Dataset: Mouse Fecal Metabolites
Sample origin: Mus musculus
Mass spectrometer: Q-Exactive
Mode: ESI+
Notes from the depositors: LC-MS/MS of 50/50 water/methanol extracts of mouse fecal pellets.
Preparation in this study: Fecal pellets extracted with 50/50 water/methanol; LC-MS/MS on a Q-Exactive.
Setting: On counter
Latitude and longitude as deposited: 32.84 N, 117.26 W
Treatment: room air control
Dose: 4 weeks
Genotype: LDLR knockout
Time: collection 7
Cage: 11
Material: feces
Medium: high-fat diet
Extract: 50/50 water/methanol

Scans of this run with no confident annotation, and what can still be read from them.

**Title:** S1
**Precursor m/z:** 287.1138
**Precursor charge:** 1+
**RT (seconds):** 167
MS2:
81.070: 121 C6H9+
86.096: 130
89.042: 72
93.070: 107 C7H9+
95.085: 98 C7H11+
105.071: 58
107.086: 100 C8H11+
109.101: 63
119.086: 63 C9H11+
121.065: 80 C8H9O+
121.101: 68
130.065: 111 C9H8N+
131.087: 59
133.101: 105 C10H13+
135.118: 56
145.101: 106 C11H13+
147.117: 106 C11H15+
157.078: 91
159.119: 83
161.133: 63
175.087: 999 C10H11N2O+
176.091: 110
186.103: 118 C11H12N3+
217.122: 100 C12H15N3O+•
230.092: 686 C12H12N3O2+ loss of C2H3NO
231.095: 118
235.132: 90
241.195: 71
243.087: 103 C12H11N4O2+ loss of C2H4O
251.179: 62
253.199: 91
255.091: 69
257.103: 113 C13H13N4O2+ loss of CH2O
269.189: 158
271.210: 87
273.098: 258 C13H13N4O3+ loss of CH2
Call: Best ion formula, uncertain: C14H15N4O3+. (p = 0.88)

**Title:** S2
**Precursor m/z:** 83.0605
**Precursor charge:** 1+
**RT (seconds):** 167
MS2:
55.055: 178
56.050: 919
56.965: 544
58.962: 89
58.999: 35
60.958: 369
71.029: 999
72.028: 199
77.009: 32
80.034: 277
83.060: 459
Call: Ion formula C4H7N2+; adduct and structure open. This scan alone may not settle the call. Some main peaks are unassigned, so the spectrum may be mixed.

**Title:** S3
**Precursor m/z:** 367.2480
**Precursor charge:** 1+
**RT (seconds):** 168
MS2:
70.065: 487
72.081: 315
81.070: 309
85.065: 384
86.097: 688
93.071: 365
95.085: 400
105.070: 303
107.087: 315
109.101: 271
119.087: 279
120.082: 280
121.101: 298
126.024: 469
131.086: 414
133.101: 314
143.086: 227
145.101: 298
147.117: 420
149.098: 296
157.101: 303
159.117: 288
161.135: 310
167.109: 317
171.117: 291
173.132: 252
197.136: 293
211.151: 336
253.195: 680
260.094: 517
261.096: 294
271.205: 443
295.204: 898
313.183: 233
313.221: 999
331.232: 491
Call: Low-mass fragments fit 173.132 C13H17+, 171.117 C13H15+, 159.117 C12H15+, 157.101 C12H13+, 147.117 C11H15+, 145.101 C11H13+, 143.086 C11H11+, 133.101 C10H13+, 131.086 C10H11+, 121.101 C9H13+, 109.101 C8H13+, 107.087 C8H11+, 105.070 C8H9+, 95.085 C7H11+, 93.071 C7H9+, 86.097 C5H12N+, 81.070 C6H9+, 72.081 C4H10N+, 70.065 C4H8N+. Often a marker: 86.097 (leucine or isoleucine immonium), 70.065 (proline immonium); isomers are possible.

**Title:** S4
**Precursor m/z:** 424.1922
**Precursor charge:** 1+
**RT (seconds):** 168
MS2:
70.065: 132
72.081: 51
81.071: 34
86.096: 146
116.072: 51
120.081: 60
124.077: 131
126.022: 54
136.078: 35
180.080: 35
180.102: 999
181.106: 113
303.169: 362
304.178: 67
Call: Low-mass fragments fit 120.081 C8H10N+, 86.096 C5H12N+, 72.081 C4H10N+, 70.065 C4H8N+.

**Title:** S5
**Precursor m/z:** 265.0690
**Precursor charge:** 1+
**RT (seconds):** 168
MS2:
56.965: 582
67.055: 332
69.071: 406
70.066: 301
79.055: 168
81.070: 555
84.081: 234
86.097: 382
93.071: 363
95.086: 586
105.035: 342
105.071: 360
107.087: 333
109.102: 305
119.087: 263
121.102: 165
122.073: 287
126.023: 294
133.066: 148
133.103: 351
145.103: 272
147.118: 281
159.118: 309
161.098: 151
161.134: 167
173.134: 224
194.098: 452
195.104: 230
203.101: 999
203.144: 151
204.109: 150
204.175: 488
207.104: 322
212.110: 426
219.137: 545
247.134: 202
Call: Low-mass fragments fit 109.102 C8H13+, 107.087 C8H11+, 105.071 C8H9+, 95.086 C7H11+, 93.071 C7H9+, 86.097 C5H12N+, 84.081 C5H10N+, 81.070 C6H9+, 79.055 C6H7+, 70.066 C4H8N+, 69.071 C5H9+, 67.055 C5H7+. Often a marker: 86.097 (leucine or isoleucine immonium), 84.081 (lysine or pipecolate immonium), 70.066 (proline immonium); isomers are possible.

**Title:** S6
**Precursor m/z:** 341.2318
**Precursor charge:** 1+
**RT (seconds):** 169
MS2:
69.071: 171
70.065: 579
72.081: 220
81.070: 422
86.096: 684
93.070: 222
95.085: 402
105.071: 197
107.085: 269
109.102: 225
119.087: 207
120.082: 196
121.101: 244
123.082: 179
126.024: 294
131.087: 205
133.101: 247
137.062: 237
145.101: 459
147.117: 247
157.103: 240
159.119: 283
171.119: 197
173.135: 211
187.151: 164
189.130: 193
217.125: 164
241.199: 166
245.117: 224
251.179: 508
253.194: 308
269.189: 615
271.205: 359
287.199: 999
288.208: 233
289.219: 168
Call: Losses from the precursor: 3 H2O to 287.199. Low-mass fragments fit 147.117 C11H15+, 145.101 C11H13+, 133.101 C10H13+, 121.101 C9H13+, 107.085 C8H11+, 105.071 C8H9+, 95.085 C7H11+, 93.070 C7H9+, 86.096 C5H12N+, 81.070 C6H9+, 72.081 C4H10N+, 70.065 C4H8N+, 69.071 C5H9+. Often a marker: 86.096 (leucine or isoleucine immonium), 70.065 (proline immonium); isomers are possible.

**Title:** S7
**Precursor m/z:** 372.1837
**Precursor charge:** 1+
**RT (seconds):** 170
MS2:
67.055: 202 C5H7+
70.065: 532 C4H8N+
72.081: 305 C4H10N+
79.054: 171 C6H7+
81.070: 286 C6H9+
86.096: 780 C5H12N+
91.055: 239 C7H7+
93.071: 260 C7H9+
95.086: 265 C7H11+
105.071: 150 C8H9+
107.085: 270 C8H11+
109.101: 195 C8H13+
119.086: 383 C9H11+
120.081: 231 C8H10N+
121.101: 358 C9H13+
126.022: 999 C2H8NO3S+
131.086: 289 C10H11+
133.101: 279 C10H13+
135.082: 157
135.117: 278 C10H15+
145.101: 486 C11H13+
149.096: 197 C10H13O+
151.077: 193
159.119: 192
163.114: 155
166.089: 187 C6H16NO2S+
173.132: 165 C13H17+
187.150: 142 C11H23S+
201.164: 557 C15H21+
211.148: 246 C16H19+
219.175: 155 C15H23O+
229.158: 442 C16H21O+
247.132: 193 C15H19O3+
247.169: 753 C16H23O2+
248.172: 140
372.184: 209 C18H30NO5S+ precursor
Call: Tentatively the lipid FA 16:4;O amide of taurine (C18H29NO5S, [M+H]+). (p = 0.65)

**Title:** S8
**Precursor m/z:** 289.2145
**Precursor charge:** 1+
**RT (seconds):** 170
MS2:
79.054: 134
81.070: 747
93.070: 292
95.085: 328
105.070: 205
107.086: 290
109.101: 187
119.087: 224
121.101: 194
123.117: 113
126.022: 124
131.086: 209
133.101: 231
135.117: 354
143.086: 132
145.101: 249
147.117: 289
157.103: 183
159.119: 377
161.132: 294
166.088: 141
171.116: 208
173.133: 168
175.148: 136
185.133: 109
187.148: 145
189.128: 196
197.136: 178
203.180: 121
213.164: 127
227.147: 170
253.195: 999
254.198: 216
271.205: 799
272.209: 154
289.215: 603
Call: Losses from the precursor: H2O to 271.205, 2 H2O to 253.195. Low-mass fragments fit 173.133 C13H17+, 171.116 C13H15+, 161.132 C12H17+, 147.117 C11H15+, 145.101 C11H13+, 143.086 C11H11+, 135.117 C10H15+, 133.101 C10H13+, 131.086 C10H11+, 123.117 C9H15+, 121.101 C9H13+, 109.101 C8H13+, 107.086 C8H11+, 105.070 C8H9+, 95.085 C7H11+, 93.070 C7H9+, 81.070 C6H9+, 79.054 C6H7+.

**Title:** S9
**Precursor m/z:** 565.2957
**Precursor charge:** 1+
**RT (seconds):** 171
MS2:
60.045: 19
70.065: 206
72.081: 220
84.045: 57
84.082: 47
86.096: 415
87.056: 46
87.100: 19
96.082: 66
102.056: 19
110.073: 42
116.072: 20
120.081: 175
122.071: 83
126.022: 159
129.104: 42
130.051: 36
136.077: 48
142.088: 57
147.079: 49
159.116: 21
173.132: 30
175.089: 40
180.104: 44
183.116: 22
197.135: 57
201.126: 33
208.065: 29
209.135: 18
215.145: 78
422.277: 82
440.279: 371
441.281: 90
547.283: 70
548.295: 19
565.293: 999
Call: Losses from the precursor: H2O to 547.283. Low-mass fragments fit 120.081 C8H10N+, 96.082 C6H10N+, 87.056 C3H7N2O+, 86.096 C5H12N+, 84.082 C5H10N+, 84.045 C4H6NO+, 72.081 C4H10N+, 70.065 C4H8N+. Often a marker: 120.081 (phenylalanine immonium), 86.096 (leucine or isoleucine immonium), 70.065 (proline immonium); isomers are possible.

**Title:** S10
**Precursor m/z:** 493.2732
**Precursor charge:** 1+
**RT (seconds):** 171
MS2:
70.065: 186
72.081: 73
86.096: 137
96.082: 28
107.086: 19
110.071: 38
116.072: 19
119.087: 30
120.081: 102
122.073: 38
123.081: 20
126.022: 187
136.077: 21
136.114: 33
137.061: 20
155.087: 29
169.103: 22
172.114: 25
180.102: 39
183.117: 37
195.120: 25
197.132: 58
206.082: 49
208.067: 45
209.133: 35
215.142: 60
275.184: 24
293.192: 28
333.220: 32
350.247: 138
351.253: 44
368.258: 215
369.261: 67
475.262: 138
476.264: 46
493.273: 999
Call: Losses from the precursor: H2O to 475.262. Candidate ion formulas, none certain: C26H41N2O5S+ (93% of fragment height). Assuming C26H41N2O5S+: peaks explained: 475.262 C26H39N2O4S+, 368.258 C24H34NO2+, 350.247 C24H32NO+, 215.142 C15H19O+, 206.082 C11H12NO3+, 197.132 C15H17+, 195.120 C12H19S+, 183.117 C14H15+, 180.102 C10H14NO2+, 172.114 C9H18NS+, 169.103 C10H17S+, 126.022 C2H8NO3S+, 123.081 C8H11O+, 120.081 C8H10N+, 107.086 C8H11+, 96.082 C6H10N+, 86.096 C5H12N+, 72.081 C4H10N+, 70.065 C4H8N+.

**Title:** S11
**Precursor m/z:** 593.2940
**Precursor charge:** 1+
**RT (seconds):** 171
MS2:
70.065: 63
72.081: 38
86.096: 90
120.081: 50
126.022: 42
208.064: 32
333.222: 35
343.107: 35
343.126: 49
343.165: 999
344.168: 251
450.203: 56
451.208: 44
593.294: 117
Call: Low-mass fragments fit 86.096 C5H12N+, 70.065 C4H8N+.

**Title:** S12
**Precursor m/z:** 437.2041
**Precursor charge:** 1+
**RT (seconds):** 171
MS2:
70.065: 128 C4H8N+
72.081: 115 C4H10N+
74.061: 25 C3H8NO+
81.070: 11 C6H9+
84.082: 31 C5H10N+
86.096: 281 C5H12N+
87.100: 13
93.070: 12 C7H9+
95.050: 12 C6H7O+
95.086: 28 C7H11+
104.054: 11
107.087: 24 C8H11+
109.066: 11
109.102: 11
110.072: 28
116.072: 53 C5H10NO2+
120.081: 60 C8H10N+
121.085: 11
124.076: 13 C7H10NO+
126.022: 47
129.104: 12
134.083: 27
136.076: 52 C8H10NO+
143.119: 11
145.102: 12 C11H13+
147.118: 12
149.025: 13
180.102: 88 C10H14NO2+
187.110: 22 C11H16NaO+
195.117: 12 C15H15+
201.127: 12 C14H17O+
213.127: 11 C15H17O+
215.143: 27 C15H19O+
249.161: 22
303.172: 21
437.205: 999 C23H30N2NaO5+ precursor
Call: Likely formula C23H30N2O5 ([M+Na]+, ion C23H30N2NaO5+). Class: Phenols. This ion alone may not settle the call. (p = 0.86)

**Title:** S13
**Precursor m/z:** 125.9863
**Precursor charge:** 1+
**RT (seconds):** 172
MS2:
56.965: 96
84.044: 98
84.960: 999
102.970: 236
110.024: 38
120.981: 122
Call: Likely calcium adduct ion: CaC3H4NO2+. (p = 0.65)

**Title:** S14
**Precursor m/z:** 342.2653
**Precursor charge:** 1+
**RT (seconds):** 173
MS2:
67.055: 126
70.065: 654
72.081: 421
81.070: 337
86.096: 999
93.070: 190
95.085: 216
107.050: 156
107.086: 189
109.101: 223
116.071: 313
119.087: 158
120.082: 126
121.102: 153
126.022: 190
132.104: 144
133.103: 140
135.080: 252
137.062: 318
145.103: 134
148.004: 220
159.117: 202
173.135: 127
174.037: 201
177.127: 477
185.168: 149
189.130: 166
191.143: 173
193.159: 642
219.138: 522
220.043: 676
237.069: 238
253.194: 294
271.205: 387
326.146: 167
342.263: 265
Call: Low-mass fragments fit 116.071 C5H10NO2+, 109.101 C8H13+, 107.086 C8H11+, 107.050 C7H7O+, 95.085 C7H11+, 93.070 C7H9+, 86.096 C5H12N+, 81.070 C6H9+, 72.081 C4H10N+, 70.065 C4H8N+, 67.055 C5H7+. Often a marker: 86.096 (leucine or isoleucine immonium), 70.065 (proline immonium); isomers are possible.

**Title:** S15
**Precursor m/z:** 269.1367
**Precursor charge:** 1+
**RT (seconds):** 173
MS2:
70.066: 52
71.050: 60 C4H7O+
81.070: 167 C6H9+
91.055: 56 C7H7+
93.070: 111 C7H9+
95.085: 158 C7H11+
105.070: 86 C8H9+
107.050: 50 C7H7O+
107.086: 113 C8H11+
109.102: 110 C8H13+
119.086: 131 C9H11+
121.103: 81
131.087: 95
133.103: 93
135.117: 116 C10H15+
137.060: 535 C8H9O2+
145.101: 141 C11H13+
147.082: 61
147.117: 106 C11H15+
153.129: 55
157.101: 91
159.117: 162
161.098: 51
171.117: 77
173.132: 81
187.151: 53
189.130: 54
197.135: 55
205.125: 55
205.162: 65
227.182: 57
233.120: 65
233.157: 61
251.130: 60
253.195: 380
269.135: 999 C12H22NaO5+ precursor
Call: Likely formula C12H22O5 ([M+Na]+, ion C12H22NaO5+). (p = 0.77)

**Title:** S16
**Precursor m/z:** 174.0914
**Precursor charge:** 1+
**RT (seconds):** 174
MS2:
86.097: 16
119.087: 14
145.054: 15
146.060: 440 C9H8NO+ loss of C2H4
147.063: 43
150.016: 16
157.102: 20
174.091: 999 C11H12NO+ precursor
Call: Likely formula C11H11NO ([M+H]+, ion C11H12NO+). (p = 0.86)
